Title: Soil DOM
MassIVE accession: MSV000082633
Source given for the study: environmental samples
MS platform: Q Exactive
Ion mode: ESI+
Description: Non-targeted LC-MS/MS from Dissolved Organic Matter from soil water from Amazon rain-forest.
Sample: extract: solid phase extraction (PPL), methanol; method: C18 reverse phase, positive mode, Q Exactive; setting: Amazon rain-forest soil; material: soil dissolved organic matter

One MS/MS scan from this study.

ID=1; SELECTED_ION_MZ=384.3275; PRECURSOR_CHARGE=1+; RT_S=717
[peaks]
* 384.327 100 [C23H46NOS+ (precursor)]
* 361.026 10
* 338.340 25 [C22H44NO+]
* 336.324 11 [C22H42NO+]
* 321.317 5
* 319.298 32 [C22H39O+]
* 315.392 5
* 135.116 6 [C10H15+]
* 128.106 6 [C7H14NO+]
* 123.116 8 [C9H15+]
* 121.100 5 [C9H13+]
* 109.100 9 [C8H13+]
* 97.101 10 [C7H13+]
* 95.085 21 [C7H11+]
* 83.085 11 [C6H11+]
* 82.070 5
* 81.070 19 [C6H9+]
//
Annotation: Tentative composition C23H46NOS+.
